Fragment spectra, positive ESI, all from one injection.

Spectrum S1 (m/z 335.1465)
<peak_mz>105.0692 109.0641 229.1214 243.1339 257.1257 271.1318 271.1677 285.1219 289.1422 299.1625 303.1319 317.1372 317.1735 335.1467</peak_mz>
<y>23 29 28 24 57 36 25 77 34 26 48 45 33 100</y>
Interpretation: C18H23O6+; most likely C18H22O6 as [M+H]+. No structure assigned. (p = 0.84). tR 5.7 min.
Fragment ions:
- m/z 335.1467 precursor
- m/z 317.1372 C18H21O5+ loss of H2O
- m/z 289.1422 C17H21O4+ loss of CH2O2
- m/z 271.1318 C17H19O3+ loss of CH2O2 + H2O
- m/z 229.1214 C15H17O2+
- m/z 109.0641 C7H9O+
- m/z 105.0692 C8H9+

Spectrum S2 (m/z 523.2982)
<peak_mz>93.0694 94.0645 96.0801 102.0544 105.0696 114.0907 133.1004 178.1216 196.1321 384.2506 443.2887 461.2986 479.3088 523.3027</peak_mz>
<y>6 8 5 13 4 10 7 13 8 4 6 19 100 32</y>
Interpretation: Best ion formula, uncertain: C27H43N2O8+. This scan alone may not settle the call. (p = 0.81). tR 5.0 min.
Fragment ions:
- m/z 523.3027 precursor
- m/z 479.3088 C26H43N2O6+ loss of CO2
- m/z 461.2986 C26H41N2O5+ loss of CH2O3
- m/z 443.2887 C26H39N2O4+ loss of CH4O4
- m/z 384.2506 C24H34NO3+
- m/z 196.1321 C11H18NO2+
- m/z 178.1216 C11H16NO+
- m/z 133.1004 C10H13+
- m/z 114.0907 C6H12NO+
- m/z 105.0696 C8H9+
- m/z 102.0544 C4H8NO2+
- m/z 96.0801 C6H10N+
- m/z 94.0645 C6H8N+
- m/z 93.0694 C7H9+

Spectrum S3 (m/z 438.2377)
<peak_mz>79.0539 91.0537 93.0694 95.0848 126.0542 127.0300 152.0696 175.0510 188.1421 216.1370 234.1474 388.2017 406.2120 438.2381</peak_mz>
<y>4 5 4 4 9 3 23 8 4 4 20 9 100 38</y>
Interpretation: Precursor loses CH4O to 406.2120. Small ions: 152.0696 C8H10NO2+, 126.0542 C6H8NO2+. Ranked ion formulas (unconfirmed): C23H37NO5P+ (score 0.27, explains 100%). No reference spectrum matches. tR 5.4 min.

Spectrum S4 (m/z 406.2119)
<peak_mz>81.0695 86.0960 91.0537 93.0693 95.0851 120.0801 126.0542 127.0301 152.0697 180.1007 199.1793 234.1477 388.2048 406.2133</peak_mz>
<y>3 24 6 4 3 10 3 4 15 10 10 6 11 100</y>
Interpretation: C23H33ClNO3+; most likely C23H32ClNO3 as [M+H]+. No structure assigned. This scan alone may not settle the call. (p = 0.74). tR 5.6 min.
Fragment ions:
- m/z 406.2133 precursor
- m/z 234.1477 C14H20NO2+
- m/z 180.1007 C10H14NO2+
- m/z 152.0697 C8H10NO2+
- m/z 127.0301 C7H8Cl+
- m/z 126.0542 C6H8NO2+
- m/z 120.0801 C8H10N+
- m/z 95.0851 C7H11+
- m/z 93.0693 C7H9+
- m/z 91.0537 C7H7+
- m/z 86.0960 C5H12N+
- m/z 81.0695 C6H9+
Chance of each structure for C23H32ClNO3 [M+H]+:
- halichlorine, CC1C=CC(O)C=C(Cl)CCOC(=O)C2=CCC3CCCC4(CCCC14)N3C2, p=0.12
- not listed, p=0.88

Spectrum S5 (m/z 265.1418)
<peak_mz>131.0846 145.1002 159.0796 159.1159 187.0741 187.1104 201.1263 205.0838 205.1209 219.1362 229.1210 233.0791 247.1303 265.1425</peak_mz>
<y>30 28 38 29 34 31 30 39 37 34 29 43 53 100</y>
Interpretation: Composition C15H21O4+; not identified further. (p = 1.00). tR 5.5 min.
Fragment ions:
- m/z 265.1425 precursor
- m/z 229.1210 C15H17O2+ loss of 2 H2O
- m/z 219.1362 C14H19O2+ loss of CH2O2
- m/z 205.1209 C13H17O2+ loss of C2H4O2
- m/z 205.0838 C12H13O3+ loss of C3H8O
- m/z 201.1263 C14H17O+ loss of CH2O2 + H2O
- m/z 187.1104 C13H15O+ loss of C2H6O3
- m/z 187.0741 C12H11O2+ loss of C3H10O2
- m/z 159.1159 C12H15+
- m/z 159.0796 C11H11O+
- m/z 145.1002 C11H13+
- m/z 131.0846 C10H11+
Chance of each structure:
- artemisinin, CC1CCC2C(C)C(=O)OC3OC4(C)CCC1C32OO4 as [M+H-H2O]+, p=0.30
- Michelenolide, C=C1C(=O)OC2C1CCC1(C)OC1CCC1(C)OC21 as [M+H]+, p=0.04
- C=C1C(=O)OC2CC(C)C3CC(=O)OCC3(C)CC12 as [M+H]+, p=0.03
- not listed, p=0.63

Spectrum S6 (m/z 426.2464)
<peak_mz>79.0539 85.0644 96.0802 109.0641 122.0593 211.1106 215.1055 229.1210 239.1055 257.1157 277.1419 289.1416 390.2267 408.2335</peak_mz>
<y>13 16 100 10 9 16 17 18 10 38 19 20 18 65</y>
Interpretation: Precursor loses 2 H2O to 390.2267. Small ions: 122.0593 C7H8NO+, 109.0641 C7H9O+, 96.0802 C6H10N+, 85.0644 C5H9O+, 79.0539 C6H7+. No confident formula. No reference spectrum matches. tR 5.6 min.

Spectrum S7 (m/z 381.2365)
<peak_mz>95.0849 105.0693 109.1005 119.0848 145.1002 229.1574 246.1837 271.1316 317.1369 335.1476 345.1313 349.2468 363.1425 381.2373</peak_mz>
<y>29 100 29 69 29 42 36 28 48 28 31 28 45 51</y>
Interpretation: Small ions: 145.1002 C11H13+, 119.0848 C9H11+, 109.1005 C8H13+, 105.0693 C8H9+, 95.0849 C7H11+. No confident formula. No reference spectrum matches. tR 5.1 min.

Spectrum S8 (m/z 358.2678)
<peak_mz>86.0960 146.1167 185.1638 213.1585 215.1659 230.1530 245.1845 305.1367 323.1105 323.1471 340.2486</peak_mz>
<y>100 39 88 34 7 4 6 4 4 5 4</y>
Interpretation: [M+H]+ of C18H35N3O4; a weak lead is Leu-Leu-Ile, CCC(C)C(NC(=O)C(CC(C)C)NC(=O)C(N)CC(C)C)C(=O)O or something close to it. Class: Polypeptides. (p = 0.50). tR 4.9 min.
Fragment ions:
- m/z 245.1845 C12H25N2O3+
- m/z 230.1530 C15H20NO+
- m/z 213.1585 C11H21N2O2+
- m/z 185.1638 C10H21N2O+
- m/z 146.1167 C7H16NO2+
- m/z 86.0960 C5H12N+

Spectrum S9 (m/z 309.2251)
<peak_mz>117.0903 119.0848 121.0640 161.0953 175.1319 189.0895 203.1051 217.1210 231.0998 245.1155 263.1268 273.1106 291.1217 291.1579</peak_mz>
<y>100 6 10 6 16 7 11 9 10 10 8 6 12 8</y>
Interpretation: C15H33O6+; most likely C15H32O6 as [M+H]+. No structure assigned. (p = 0.82). tR 5.1 min.
Fragment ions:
- m/z 175.1319 C9H19O3+
- m/z 161.0953 C11H13O+
- m/z 121.0640 C8H9O+
- m/z 119.0848 C9H11+
- m/z 117.0903 C6H13O2+
Chance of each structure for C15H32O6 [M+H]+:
- PPG (5), CC(O)COC(C)COC(C)COC(C)COC(C)CO, p=0.21
- CC(O)COC(C)COCC(C)OCC(C)OCC(C)O, p=0.06
- CC(O)COCC(C)OC(C)COCC(C)OC(C)CO, p=0.04
- not listed, p=0.69

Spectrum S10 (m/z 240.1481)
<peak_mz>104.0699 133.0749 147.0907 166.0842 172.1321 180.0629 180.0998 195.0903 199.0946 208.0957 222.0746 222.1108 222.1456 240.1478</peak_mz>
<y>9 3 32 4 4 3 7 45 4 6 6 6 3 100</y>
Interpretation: Precursor loses C2H7N to 195.0903. Small ions: 147.0907 C9H11N2+, 133.0749 C8H9N2+, 104.0699 C4H10NO2+. Ranked ion formulas (unconfirmed): C15H18N3+ (score 0.29, explains 40%). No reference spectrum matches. tR 4.4 min.

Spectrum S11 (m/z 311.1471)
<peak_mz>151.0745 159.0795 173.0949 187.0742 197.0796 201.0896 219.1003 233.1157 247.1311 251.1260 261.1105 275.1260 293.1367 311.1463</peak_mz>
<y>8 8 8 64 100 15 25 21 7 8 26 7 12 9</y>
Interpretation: [M+H]+ of C16H22O6; a weak lead is COC1=C(OC)C(=O)C(CCC(C)CCC(=O)O)=C(C)C1=O or something close to it. (p = 0.50). tR 5.6 min.
Fragment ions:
- m/z 311.1463 precursor
- m/z 293.1367 C16H21O5+ loss of H2O
- m/z 275.1260 C16H19O4+ loss of 2 H2O
- m/z 261.1105 C15H17O4+ loss of CH6O2
- m/z 251.1260 C14H19O4+ loss of C2H4O2
- m/z 247.1311 C15H19O3+ loss of CH2O2 + H2O
- m/z 233.1157 C14H17O3+ loss of C2H6O3
- m/z 219.1003 C13H15O3+ loss of C3H8O3
- m/z 201.0896 C13H13O2+
- m/z 197.0796 C10H13O4+
- m/z 173.0949 C12H13O+
- m/z 159.0795 C11H11O+
- m/z 151.0745 C9H11O2+
Chance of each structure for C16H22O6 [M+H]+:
- COC1=C(OC)C(=O)C(CCC(C)CCC(=O)O)=C(C)C1=O, p=0.21
- not listed, p=0.79

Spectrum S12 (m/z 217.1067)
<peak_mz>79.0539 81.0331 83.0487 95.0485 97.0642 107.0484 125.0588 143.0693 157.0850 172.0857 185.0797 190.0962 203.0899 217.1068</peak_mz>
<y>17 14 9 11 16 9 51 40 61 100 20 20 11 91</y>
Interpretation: C10H17O5+; most likely C10H16O5 as [M+H]+. No structure assigned. (p = 0.92). tR 5.3 min.
Fragment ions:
- m/z 217.1068 precursor
- m/z 203.0899 C9H15O5+ loss of CH2
- m/z 185.0797 C9H13O4+ loss of CH4O
- m/z 157.0850 C8H13O3+ loss of C2H4O2
- m/z 143.0693 C7H11O3+ loss of C3H6O2
- m/z 125.0588 C7H9O2+ loss of C3H8O3
- m/z 107.0484 C7H7O+
- m/z 97.0642 C6H9O+
- m/z 95.0485 C6H7O+
- m/z 83.0487 C5H7O+
- m/z 81.0331 C5H5O+
- m/z 79.0539 C6H7+

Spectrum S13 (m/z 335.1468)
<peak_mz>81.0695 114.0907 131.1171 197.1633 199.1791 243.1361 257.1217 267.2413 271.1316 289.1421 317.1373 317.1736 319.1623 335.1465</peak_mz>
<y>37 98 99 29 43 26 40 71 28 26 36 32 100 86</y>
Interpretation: Best ion formula, uncertain: C18H23O6+. tR 5.4 min.

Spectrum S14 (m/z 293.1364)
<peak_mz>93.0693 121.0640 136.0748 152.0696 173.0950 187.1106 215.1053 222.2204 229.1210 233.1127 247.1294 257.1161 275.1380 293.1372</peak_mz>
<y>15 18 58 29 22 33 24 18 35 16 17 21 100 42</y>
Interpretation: Precursor loses 2 H2O to 257.1161, CH2O2 + H2O to 229.1210. Small ions: 136.0748 C8H10NO+, 121.0640 C8H9O+, 93.0693 C7H9+. Often a marker: 136.0748 (tyrosine immonium); isomers are possible. No confident formula. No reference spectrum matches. tR 5.1 min.

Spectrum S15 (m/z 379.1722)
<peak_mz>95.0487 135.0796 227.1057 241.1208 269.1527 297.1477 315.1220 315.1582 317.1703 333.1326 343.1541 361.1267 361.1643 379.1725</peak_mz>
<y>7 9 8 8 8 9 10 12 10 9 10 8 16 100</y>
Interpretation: C20H27O7+; most likely C20H26O7 as [M+H]+. No structure assigned. (p = 0.94). tR 5.5 min.
Fragment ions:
- m/z 379.1725 precursor
- m/z 269.1527 C18H21O2+
- m/z 241.1208 C16H17O2+
- m/z 227.1057 C15H15O2+
- m/z 135.0796 C9H11O+
- m/z 95.0487 C6H7O+

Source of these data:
Source given for the study: environmental samples
Acquired on: Q Exactive
Preparation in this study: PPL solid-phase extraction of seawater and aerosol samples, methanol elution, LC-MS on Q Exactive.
Material: seawater dissolved organic matter
Time: bloom 3
Extract: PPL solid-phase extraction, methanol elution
Dataset: IIN - MART2018 Sea Spray Aerosol
MassIVE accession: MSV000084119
